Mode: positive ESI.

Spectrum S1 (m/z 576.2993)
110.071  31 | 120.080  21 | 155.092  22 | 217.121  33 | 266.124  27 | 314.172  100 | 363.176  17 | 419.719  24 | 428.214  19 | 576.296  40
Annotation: Tentative composition C28H42N5O8+. This scan alone may not settle the call. (p = 0.68). Retention 2.1 min.
Fragment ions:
  576.296 = precursor
  314.172 = C19H24NO3+
  266.124 = C11H16N5O3+
  217.121 = C14H17O2+
  155.092 = C6H11N4O+
  110.071 = C5H8N3+

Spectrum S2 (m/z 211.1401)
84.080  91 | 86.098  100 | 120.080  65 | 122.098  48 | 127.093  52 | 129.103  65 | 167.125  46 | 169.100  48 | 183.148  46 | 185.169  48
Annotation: Small ions: 129.103 C6H13N2O+, 84.080 C5H10N+. Possible markers: 84.080 (lysine or pipecolate immonium). Retention 1.8 min.

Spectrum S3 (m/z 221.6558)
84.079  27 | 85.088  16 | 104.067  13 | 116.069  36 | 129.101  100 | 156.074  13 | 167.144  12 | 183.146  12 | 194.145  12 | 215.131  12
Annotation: Unknown. Retention 1.8 min.

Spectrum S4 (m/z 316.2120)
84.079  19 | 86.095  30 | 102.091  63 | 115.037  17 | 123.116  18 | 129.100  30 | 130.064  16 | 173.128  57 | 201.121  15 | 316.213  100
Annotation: Small ions: 123.116 C9H15+, 86.095 C5H12N+, 84.079 C5H10N+. Possible markers: 86.095 (leucine or isoleucine immonium), 84.079 (lysine or pipecolate immonium). Retention 2.1 min.

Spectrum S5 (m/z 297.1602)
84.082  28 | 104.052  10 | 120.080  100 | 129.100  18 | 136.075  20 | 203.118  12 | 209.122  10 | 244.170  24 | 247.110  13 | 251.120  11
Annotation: Likely formula C18H20N2O2 ([M+H]+, ion C18H21N2O2+). This scan alone may not settle the call. (p = 0.85). Retention 2.0 min.
Fragment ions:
  203.118 = C12H15N2O+ loss of C6H6O
  136.075 = C8H10NO+

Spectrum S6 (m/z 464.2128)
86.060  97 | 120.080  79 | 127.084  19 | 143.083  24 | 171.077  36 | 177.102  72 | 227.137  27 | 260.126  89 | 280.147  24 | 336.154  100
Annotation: Likely formula C21H29N5O7 ([M+H]+, ion C21H30N5O7+). Class: Carboxylic acids and derivatives. This scan alone may not settle the call. (p = 0.91). Retention 2.0 min.
Fragment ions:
  336.154 = C16H22N3O5+
  280.147 = C10H22N3O6+
  260.126 = C15H18NO3+
  227.137 = C11H19N2O3+
  177.102 = C10H13N2O+
  171.077 = C7H11N2O3+
  86.060 = C4H8NO+
Possible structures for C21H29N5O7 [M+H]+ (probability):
  CC(NC(=O)CNC(=O)C1CC(O)CN1C(=O)C(Cc1ccccc1)NC(=O)CN)C(=O)O (in silico) (0.16)
  none of these (0.84)

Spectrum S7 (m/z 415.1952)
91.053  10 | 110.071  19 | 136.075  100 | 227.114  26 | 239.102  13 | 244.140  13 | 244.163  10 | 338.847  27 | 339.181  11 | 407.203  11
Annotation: Tentative composition C21H27N4O5+. This scan alone may not settle the call. (p = 0.72). Retention 2.1 min.
Fragment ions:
  339.181 = C19H23N4O2+ loss of C2H4O3
  244.163 = C11H22N3O3+
  239.102 = C11H15N2O4+
  227.114 = C9H15N4O3+
  136.075 = C8H10NO+
  110.071 = C5H8N3+
  91.053 = C7H7+

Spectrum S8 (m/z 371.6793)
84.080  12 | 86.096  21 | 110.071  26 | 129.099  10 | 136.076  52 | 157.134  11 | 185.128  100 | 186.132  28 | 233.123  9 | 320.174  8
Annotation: Small ions: 136.076 C8H10NO+, 86.096 C5H12N+, 84.080 C5H10N+. Possible markers: 136.076 (tyrosine immonium), 86.096 (leucine or isoleucine immonium). Retention 1.9 min.

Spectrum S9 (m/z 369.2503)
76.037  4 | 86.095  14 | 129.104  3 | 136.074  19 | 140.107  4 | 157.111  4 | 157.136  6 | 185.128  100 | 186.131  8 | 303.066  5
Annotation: Tentative composition C18H33N4O4+. This scan alone may not settle the call. (p = 0.81). Retention 2.0 min.
Fragment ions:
  185.128 = C9H17N2O2+
  136.074 = C8H10NO+
  86.095 = C5H12N+

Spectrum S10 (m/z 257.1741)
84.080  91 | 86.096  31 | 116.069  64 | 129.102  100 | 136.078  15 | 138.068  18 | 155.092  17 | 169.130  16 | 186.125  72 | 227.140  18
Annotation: Small ions: 86.096 C5H12N+, 84.080 C5H10N+. Possible markers: 86.096 (leucine or isoleucine immonium), 84.080 (lysine or pipecolate immonium). Retention 2.0 min.

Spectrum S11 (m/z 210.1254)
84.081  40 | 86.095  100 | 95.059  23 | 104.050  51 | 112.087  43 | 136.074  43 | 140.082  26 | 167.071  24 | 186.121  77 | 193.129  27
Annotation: Small ions: 86.095 C5H12N+, 84.081 C5H10N+. Possible markers: 86.095 (leucine or isoleucine immonium), 84.081 (lysine or pipecolate immonium). Retention 1.8 min.

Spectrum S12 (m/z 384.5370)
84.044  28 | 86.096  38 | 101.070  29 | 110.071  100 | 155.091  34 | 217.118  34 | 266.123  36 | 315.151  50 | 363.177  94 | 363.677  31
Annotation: Small ions: 101.070 C4H9N2O+, 86.096 C5H12N+, 84.044 C4H6NO+. Possible markers: 86.096 (leucine or isoleucine immonium), 84.044 (glutamate or glutamine fragment). Retention 2.1 min.

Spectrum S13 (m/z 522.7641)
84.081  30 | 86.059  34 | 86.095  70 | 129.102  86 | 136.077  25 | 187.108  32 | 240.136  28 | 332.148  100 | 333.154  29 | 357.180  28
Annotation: Small ions: 129.102 C6H13N2O+, 86.095 C5H12N+, 86.059 C4H8NO+, 84.081 C5H10N+. Possible markers: 86.095 (leucine or isoleucine immonium), 84.081 (lysine or pipecolate immonium). Retention 2.1 min.

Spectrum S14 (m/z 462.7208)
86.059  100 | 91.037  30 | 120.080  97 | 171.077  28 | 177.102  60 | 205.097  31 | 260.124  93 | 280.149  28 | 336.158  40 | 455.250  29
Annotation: Small ions: 86.059 C4H8NO+. Retention 2.0 min.

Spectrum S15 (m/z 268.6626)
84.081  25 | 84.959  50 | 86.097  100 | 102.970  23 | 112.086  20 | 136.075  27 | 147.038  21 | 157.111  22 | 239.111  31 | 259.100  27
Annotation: Unknown. Retention 2.0 min.

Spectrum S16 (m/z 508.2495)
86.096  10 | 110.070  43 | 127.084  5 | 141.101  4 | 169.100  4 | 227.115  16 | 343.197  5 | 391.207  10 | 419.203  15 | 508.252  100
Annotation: Likely formula C22H33N7O7 ([M+H]+, ion C22H34N7O7+). Class: Polypeptides. (p = 0.84). Retention 2.1 min.
Fragment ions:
  508.252 = precursor
  419.203 = C19H27N6O5+ loss of C3H7NO2
  391.207 = C18H27N6O4+
  343.197 = C15H27N4O5+
  169.100 = C13H13+
  141.101 = C7H13N2O+
  110.070 = C5H8N3+
  86.096 = C5H12N+
Possible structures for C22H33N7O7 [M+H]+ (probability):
  CC(C)CC(NC(=O)CNC(=O)C1CCC(=O)N1)C(=O)NC(Cc1cnc[nH]1)C(=O)NC(C)C(=O)O (in silico) (0.12)
  CCC(C)C(NC(=O)CNC(=O)C1CCC(=O)N1)C(=O)NC(Cc1cnc[nH]1)C(=O)NC(C)C(=O)O (in silico) (0.07)
  none of these (0.81)

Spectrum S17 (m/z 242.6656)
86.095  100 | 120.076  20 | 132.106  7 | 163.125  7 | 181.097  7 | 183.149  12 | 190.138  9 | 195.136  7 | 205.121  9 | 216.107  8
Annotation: Unknown. Retention 1.8 min.

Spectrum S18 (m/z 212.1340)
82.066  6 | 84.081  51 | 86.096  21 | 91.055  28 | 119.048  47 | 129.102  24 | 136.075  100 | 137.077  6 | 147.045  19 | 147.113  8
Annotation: Unassigned. Retention 2.0 min.

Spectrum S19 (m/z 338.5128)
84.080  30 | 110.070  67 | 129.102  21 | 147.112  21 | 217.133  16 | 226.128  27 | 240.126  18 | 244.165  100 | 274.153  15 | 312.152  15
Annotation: Small ions: 84.080 C5H10N+. Possible markers: 84.080 (lysine or pipecolate immonium). Retention 2.1 min.

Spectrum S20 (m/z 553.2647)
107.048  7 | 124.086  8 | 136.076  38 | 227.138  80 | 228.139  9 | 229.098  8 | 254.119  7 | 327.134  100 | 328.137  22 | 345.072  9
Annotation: Likely formula C29H36N4O7 ([M+H]+, ion C29H37N4O7+). (p = 0.82). Retention 1.9 min.
Fragment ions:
  229.098 = C18H13+
  227.138 = C11H19N2O3+
  136.076 = C8H10NO+
  124.086 = C6H10N3+
  107.048 = C7H7O+

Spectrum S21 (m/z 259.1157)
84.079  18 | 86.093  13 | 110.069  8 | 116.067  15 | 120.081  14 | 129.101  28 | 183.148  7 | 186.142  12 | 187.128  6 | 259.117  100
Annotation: Small ions: 84.079 C5H10N+. Possible markers: 84.079 (lysine or pipecolate immonium). Retention 2.0 min.

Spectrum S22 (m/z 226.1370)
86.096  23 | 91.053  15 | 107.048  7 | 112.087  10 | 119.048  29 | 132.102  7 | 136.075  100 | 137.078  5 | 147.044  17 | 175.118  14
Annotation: Small ions: 86.096 C5H12N+. Possible markers: 86.096 (leucine or isoleucine immonium). Retention 2.1 min.

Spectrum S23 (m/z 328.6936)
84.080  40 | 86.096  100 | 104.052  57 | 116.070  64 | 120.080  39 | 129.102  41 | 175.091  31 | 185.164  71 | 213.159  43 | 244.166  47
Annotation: Small ions: 116.070 C5H10NO2+, 86.096 C5H12N+, 84.080 C5H10N+. Possible markers: 86.096 (leucine or isoleucine immonium), 84.080 (lysine or pipecolate immonium). Retention 2.1 min.

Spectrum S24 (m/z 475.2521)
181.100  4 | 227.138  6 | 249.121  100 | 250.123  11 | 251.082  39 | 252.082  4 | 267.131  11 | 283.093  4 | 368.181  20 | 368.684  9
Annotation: Composition C22H36N4NaO6+; not identified further. This scan alone may not settle the call. (p = 0.91). Retention 1.9 min.

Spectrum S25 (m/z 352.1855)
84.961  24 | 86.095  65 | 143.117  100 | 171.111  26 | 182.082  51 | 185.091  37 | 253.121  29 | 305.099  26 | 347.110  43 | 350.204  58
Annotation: Tentative composition C17H26N3O5+. (p = 0.58). Retention 1.9 min.
Fragment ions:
  253.121 = C15H15N3O+•
  185.091 = C8H13N2O3+
  182.082 = C12H10N2+•
  171.111 = C8H15N2O2+
  143.117 = C7H15N2O+
  86.095 = C5H12N+
Possible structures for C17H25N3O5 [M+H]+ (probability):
  Gly-Leu-Tyr, CC(C)CC(NC(=O)CN)C(=O)NC(Cc1ccc(O)cc1)C(=O)O (0.31)
  Leu-Gly-Tyr, CC(C)CC(N)C(=O)NCC(=O)NC(Cc1ccc(O)cc1)C(=O)O (0.07)
  Gly-Ile-Tyr, CCC(C)C(NC(=O)CN)C(=O)NC(Cc1ccc(O)cc1)C(=O)O (0.04)
  none of these (0.58)

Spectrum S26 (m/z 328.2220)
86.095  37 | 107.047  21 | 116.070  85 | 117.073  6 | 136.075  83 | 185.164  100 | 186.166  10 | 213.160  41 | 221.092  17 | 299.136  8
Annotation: Tentatively Ile-Val-Pro, CCC(C)C(N)C(=O)NC(C(=O)N1CCCC1C(=O)O)C(C)C or a related isomer (C16H29N3O4, [M+H]+). Class: Carboxylic acids and derivatives. (p = 0.52). Retention 1.9 min.
Fragment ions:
  213.160 = C11H21N2O2+
  185.164 = C10H21N2O+
  136.075 = C8H10NO+
  116.070 = C5H10NO2+
  107.047 = C5H5N3+•
  86.095 = C5H12N+
Possible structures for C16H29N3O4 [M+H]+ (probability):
  Val-Leu-Pro, CC(C)CC(NC(=O)C(N)C(C)C)C(=O)N1CCCC1C(=O)O (0.29)
  Val-Ile-Pro, CCC(C)C(NC(=O)C(N)C(C)C)C(=O)N1CCCC1C(=O)O (0.14)
  Ile-Val-Pro, CCC(C)C(N)C(=O)NC(C(=O)N1CCCC1C(=O)O)C(C)C (0.06)
  Leu-Val-Pro, CC(C)CC(N)C(=O)NC(C(=O)N1CCCC1C(=O)O)C(C)C (0.05)
  none of these (0.46)

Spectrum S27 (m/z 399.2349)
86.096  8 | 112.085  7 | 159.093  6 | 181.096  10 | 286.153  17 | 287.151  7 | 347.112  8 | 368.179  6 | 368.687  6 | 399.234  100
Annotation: Likely formula C17H30N6O5 ([M+H]+, ion C17H31N6O5+). This scan alone may not settle the call. (p = 0.75). Retention 1.9 min.
Fragment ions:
  399.234 = precursor
  287.151 = C15H19N4O2+
  286.153 = C16H20N3O2+
  181.096 = C9H13N2O2+
  112.085 = C5H10N3+
  86.096 = C5H12N+

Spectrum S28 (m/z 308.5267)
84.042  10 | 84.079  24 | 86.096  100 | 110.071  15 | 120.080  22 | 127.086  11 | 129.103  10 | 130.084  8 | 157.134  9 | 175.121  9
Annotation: Small ions: 86.096 C5H12N+, 84.079 C5H10N+. Possible markers: 86.096 (leucine or isoleucine immonium), 84.079 (lysine or pipecolate immonium). Retention 2.1 min.

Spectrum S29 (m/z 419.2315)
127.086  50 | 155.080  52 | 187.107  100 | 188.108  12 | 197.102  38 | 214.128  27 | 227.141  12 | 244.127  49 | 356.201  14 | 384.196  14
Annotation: No annotation. Retention 2.1 min.

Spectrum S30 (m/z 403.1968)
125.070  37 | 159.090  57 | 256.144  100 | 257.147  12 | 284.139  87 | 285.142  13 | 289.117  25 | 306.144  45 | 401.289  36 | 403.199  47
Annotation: Tentatively CC(O)C(NC(=O)C(Cc1c[nH]c2ccccc12)NC(=O)C1CCCN1)C(=O)O or a related isomer (C20H26N4O5, [M+H]+). Class: Carboxylic acids and derivatives. (p = 0.65). Retention 1.8 min.
Fragment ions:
  403.199 = precursor
  289.117 = C15H17N2O4+
  256.144 = C15H18N3O+
  159.090 = C10H11N2+
  125.070 = C6H9N2O+
Possible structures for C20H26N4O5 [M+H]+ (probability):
  CC(O)C(NC(=O)C(Cc1c[nH]c2ccccc12)NC(=O)C1CCCN1)C(=O)O (0.65)
  none of these (0.35)

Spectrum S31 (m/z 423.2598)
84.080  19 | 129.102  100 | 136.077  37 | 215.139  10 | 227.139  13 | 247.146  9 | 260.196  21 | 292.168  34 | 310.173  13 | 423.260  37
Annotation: Likely formula C21H34N4O5 ([M+H]+, ion C21H35N4O5+). (p = 0.81). Retention 2.0 min.
Fragment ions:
  423.260 = precursor
  310.173 = C15H24N3O4+
  292.168 = C20H22NO+
  260.196 = C12H26N3O3+
  247.146 = C19H19+
  227.139 = C11H19N2O3+
  215.139 = C10H19N2O3+
  129.102 = C6H13N2O+
  84.080 = C5H10N+
Possible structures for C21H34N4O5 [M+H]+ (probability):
  Tyr-Lys-Ile, CCC(C)C(NC(=O)C(CCCCN)NC(=O)C(N)Cc1ccc(O)cc1)C(=O)O (0.10)
  Tyr-Lys-Leu, CC(C)CC(NC(=O)C(CCCCN)NC(=O)C(N)Cc1ccc(O)cc1)C(=O)O (0.08)
  Lys-Tyr-Ile, CCC(C)C(NC(=O)C(Cc1ccc(O)cc1)NC(=O)C(N)CCCCN)C(=O)O (0.06)
  Lys-Tyr-Leu, CC(C)CC(NC(=O)C(Cc1ccc(O)cc1)NC(=O)C(N)CCCCN)C(=O)O (0.05)
  none of these (0.71)

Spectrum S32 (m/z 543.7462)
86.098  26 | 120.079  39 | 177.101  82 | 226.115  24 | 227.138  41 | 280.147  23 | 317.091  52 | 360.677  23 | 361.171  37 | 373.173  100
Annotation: No annotation. Retention 1.9 min.

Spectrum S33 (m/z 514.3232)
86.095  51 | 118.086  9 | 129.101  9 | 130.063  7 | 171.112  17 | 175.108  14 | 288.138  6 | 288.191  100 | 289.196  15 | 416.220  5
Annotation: Small ions: 118.086 C5H12NO2+, 86.095 C5H12N+. Possible markers: 86.095 (leucine or isoleucine immonium). Retention 2.1 min.

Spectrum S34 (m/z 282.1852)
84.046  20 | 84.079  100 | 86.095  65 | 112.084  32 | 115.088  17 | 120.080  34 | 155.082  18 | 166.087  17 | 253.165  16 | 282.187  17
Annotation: Tentative composition C19H24NO+. Much of the strong signal is not assigned to this ion. Retention 1.8 min.

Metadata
Mass spectrometer: maXis
Sample metadata: run type: blank; method: C18 reverse phase, positive ESI, maXis Impact HD
Title: HMP cultures full set
